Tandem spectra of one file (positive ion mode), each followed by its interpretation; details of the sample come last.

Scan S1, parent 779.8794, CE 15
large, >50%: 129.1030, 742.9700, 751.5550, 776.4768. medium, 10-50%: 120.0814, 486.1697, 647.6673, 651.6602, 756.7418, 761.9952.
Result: Unknown. The spectrum may be mixed. RT = 377 s

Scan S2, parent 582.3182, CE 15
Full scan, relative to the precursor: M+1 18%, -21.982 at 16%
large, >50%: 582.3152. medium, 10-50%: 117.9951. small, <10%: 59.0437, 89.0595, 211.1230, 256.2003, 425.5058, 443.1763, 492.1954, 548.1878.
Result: Not annotated. RT = 381 s

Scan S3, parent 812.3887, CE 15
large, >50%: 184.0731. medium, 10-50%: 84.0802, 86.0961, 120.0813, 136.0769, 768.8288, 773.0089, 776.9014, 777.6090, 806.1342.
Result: No confident match or formula. The spectrum may be mixed. RT = 381 s

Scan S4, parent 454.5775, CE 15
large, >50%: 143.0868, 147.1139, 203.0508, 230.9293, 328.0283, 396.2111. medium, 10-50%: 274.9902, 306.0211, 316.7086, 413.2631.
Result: Unassigned. The spectrum may be mixed. RT = 388 s

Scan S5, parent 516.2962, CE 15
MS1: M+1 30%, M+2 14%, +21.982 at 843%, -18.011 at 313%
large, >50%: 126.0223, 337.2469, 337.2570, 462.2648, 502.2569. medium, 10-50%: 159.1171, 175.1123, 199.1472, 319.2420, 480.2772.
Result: Likely taurohyocholic acid, CC(CCC(=O)NCCS(=O)(=O)O)C1CCC2C3C(O)C(O)C4CC(O)CCC4(C)C3CCC12C or a close isomer (C26H45NO7S, [M+H]+). Estimated probability 0.76. RT = 397 s.
Peaks:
126.0223 C2H8NO3S+
159.1171 C12H15+
175.1123 C12H15O+
319.2420 C24H31+
337.2570 C21H37OS+
480.2772 C26H42NO5S+ (2 H2O lost)
Structure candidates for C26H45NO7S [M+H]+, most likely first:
31% taurohyocholic acid, CC(CCC(=O)NCCS(=O)(=O)O)C1CCC2C3C(O)C(O)C4CC(O)CCC4(C)C3CCC12C
10% CC(CCC(=O)NCCS(=O)(=O)O)C1CCC2C3(O)CCC4CC(O)CCC4(C)C3CC(O)C12C
3% CC(CCC(=O)NCCS(=O)(=O)O)C1CCC2(O)C3C(O)CC4CC(O)CCC4(C)C3CCC12C
56% not listed

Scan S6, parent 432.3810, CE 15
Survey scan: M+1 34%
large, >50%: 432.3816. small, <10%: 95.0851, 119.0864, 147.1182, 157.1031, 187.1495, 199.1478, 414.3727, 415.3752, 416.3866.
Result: Precursor loses H2O to 414.3727. RT = 405 s

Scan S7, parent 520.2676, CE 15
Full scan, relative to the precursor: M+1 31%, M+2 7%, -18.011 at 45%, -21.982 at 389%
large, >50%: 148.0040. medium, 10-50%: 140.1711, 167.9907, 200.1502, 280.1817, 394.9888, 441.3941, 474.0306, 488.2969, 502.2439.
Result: Composition C26H43NNaO6S+; not identified further. This ion alone may not settle the call. RT = 406 s

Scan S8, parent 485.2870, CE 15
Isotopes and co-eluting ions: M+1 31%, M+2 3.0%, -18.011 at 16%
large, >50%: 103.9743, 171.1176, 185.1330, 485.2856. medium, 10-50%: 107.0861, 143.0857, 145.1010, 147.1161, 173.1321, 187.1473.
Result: Formula candidates: C29H41O6+, score 0.47. RT = 413 s

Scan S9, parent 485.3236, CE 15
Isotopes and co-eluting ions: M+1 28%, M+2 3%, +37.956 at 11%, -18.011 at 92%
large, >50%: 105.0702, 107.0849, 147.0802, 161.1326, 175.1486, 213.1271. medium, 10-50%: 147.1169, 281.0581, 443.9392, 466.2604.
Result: Composition C30H45O5+; not identified further. RT = 426 s

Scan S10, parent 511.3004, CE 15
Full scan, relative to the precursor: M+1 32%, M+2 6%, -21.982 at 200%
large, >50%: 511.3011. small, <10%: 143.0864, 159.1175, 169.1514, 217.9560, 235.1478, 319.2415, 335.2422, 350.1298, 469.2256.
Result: Composition C29H44NaO6+; not identified further. This ion alone may not settle the call. RT = 432 s

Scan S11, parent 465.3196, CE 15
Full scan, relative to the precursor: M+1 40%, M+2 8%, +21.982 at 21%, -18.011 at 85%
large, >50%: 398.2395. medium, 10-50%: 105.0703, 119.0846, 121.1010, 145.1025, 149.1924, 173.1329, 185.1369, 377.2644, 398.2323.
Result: Tentative composition C27H45O6+. Much of the strong signal is not assigned to this ion. RT = 474 s

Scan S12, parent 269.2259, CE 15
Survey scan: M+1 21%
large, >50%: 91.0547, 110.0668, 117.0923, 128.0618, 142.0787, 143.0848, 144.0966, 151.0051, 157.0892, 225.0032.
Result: No annotation. RT = 479 s

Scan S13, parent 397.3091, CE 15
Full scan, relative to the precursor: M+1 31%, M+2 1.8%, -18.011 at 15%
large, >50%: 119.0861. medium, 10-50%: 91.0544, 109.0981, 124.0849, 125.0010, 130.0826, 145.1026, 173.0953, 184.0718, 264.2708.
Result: Unknown. RT = 485 s

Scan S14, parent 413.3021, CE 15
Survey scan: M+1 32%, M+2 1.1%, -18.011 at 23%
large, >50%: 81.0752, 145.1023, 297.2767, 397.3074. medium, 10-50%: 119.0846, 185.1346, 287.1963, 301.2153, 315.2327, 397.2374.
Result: No confident match or formula. RT = 505 s

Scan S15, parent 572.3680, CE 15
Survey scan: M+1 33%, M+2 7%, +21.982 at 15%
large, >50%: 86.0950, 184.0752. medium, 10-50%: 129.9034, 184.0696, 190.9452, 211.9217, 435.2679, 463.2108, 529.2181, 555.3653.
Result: Tentative composition C30H55NO7P+. RT = 542 s

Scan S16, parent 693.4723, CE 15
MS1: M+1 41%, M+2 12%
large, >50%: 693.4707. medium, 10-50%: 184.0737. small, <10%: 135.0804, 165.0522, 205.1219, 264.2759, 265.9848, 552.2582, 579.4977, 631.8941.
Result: No annotation. RT = 553 s

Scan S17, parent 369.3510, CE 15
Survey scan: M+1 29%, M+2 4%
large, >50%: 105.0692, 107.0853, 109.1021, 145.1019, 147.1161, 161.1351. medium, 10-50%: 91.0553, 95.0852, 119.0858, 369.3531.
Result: Tentatively 5beta-cholestane-3alpha,7alpha-diol, CC(C)CCCC(C)C1CCC2C3C(O)CC4CC(O)CCC4(C)C3CCC12C or a related isomer (C27H48O2, [M+H-2H2O]+). A better scan would help confirm this. Estimated probability 0.50. RT = 568 s.
Peaks:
91.0553 C7H7+
95.0852 C7H11+
105.0692 C8H9+
107.0853 C8H11+
109.1021 C8H13+
119.0858 C9H11+
145.1019 C11H13+
147.1161 C11H15+
369.3531 precursor
Structure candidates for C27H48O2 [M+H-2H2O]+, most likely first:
11% 5-beta-cholestan-3-beta,6-beta-diol, CC(C)CCCC(C)C1CCC2C3CC(O)C4CC(O)CCC4(C)C3CCC12C
5% CC(C)CCCC(C)C1CCC2C3CCC4CC(O)CC(O)C4(C)C3CCC12C
5% 5beta-cholestane-3alpha,7alpha-diol, CC(C)CCCC(C)C1CCC2C3C(O)CC4CC(O)CCC4(C)C3CCC12C
4% 5alpha-Hydroxycholesterol, CC(C)CCCC(C)C1CCC2C3CCC4(O)CC(O)CCC4(C)C3CCC12C
75% not listed

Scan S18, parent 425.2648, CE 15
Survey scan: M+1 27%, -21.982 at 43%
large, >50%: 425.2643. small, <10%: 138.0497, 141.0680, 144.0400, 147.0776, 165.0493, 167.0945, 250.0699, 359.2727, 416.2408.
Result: Tentative composition C25H38NaO4+. This ion alone may not settle the call. RT = 570 s

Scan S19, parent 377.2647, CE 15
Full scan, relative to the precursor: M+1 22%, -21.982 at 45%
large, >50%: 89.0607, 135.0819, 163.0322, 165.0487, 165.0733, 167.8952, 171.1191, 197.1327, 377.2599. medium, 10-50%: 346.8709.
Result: No annotation. RT = 582 s

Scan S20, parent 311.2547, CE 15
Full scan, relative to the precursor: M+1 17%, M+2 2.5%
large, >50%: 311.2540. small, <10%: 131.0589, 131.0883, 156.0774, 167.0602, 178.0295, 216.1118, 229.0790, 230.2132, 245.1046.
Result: No annotation. RT = 587 s

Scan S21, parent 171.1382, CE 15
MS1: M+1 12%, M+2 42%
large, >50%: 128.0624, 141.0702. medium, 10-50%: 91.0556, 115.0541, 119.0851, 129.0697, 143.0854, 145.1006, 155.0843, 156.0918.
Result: Tentative composition C10H19O2+. Much of the strong signal is not assigned to this ion. RT = 591 s

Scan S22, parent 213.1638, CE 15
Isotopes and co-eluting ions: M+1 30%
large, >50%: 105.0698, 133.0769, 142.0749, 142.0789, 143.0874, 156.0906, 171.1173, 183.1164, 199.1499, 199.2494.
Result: Precursor loses C3H6 to 171.1173. RT = 593 s

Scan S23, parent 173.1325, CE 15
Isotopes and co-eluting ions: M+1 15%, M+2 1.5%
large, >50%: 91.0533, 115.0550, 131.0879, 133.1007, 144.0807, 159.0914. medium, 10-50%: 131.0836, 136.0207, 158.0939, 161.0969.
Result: Unassigned. RT = 600 s

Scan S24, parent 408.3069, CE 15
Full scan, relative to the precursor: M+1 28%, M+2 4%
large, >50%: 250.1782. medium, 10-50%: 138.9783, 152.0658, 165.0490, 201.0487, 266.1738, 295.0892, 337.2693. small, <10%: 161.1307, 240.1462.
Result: Formula candidates: C22H43NNaO4+, score 0.09. RT = 601 s

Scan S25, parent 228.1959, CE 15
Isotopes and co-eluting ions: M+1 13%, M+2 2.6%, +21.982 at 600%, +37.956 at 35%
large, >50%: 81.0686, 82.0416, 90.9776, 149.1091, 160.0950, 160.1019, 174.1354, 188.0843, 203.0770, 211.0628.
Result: Not annotated. RT = 604 s

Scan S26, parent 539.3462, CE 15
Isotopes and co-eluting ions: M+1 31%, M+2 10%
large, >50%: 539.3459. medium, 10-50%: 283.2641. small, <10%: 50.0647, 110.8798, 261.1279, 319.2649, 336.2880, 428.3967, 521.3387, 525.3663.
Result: Precursor loses H2O to 521.3387. RT = 607 s

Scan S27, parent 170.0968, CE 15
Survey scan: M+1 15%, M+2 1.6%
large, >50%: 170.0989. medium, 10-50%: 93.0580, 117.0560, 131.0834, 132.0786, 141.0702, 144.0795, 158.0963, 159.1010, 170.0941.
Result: Unknown. RT = 609 s

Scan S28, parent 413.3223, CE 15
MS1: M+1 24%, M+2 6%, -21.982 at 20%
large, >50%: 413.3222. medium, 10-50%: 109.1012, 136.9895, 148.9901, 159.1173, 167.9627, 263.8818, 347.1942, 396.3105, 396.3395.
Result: No confident match or formula. RT = 612 s

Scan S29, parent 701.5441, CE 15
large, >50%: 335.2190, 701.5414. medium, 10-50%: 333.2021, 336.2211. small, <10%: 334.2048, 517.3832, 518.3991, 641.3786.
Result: Formula candidates: C42H73N2O6+, score 0.15. The spectrum may be mixed. RT = 617 s

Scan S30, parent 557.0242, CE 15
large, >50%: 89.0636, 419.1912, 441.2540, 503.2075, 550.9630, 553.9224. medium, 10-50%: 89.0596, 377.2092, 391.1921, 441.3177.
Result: Unknown. The spectrum may be mixed. RT = 623 s

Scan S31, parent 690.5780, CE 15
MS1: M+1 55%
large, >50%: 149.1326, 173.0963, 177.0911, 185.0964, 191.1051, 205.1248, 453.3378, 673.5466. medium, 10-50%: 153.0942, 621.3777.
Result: No confident match or formula. RT = 657 s

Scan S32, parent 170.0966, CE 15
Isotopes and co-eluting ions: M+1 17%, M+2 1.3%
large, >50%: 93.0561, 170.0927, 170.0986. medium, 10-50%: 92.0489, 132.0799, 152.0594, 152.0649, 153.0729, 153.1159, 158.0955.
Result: No confident match or formula. RT = 658 s

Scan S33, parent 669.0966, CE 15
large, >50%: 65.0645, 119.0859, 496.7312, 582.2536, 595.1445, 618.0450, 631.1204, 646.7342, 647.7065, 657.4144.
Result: Unassigned. The spectrum may be mixed. RT = 662 s

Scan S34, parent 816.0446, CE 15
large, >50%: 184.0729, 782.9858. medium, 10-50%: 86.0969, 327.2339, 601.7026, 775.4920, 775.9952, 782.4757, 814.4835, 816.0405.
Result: Unassigned. The spectrum may be mixed. RT = 670 s

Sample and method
Instrument: Waters SYNAPT G2-S
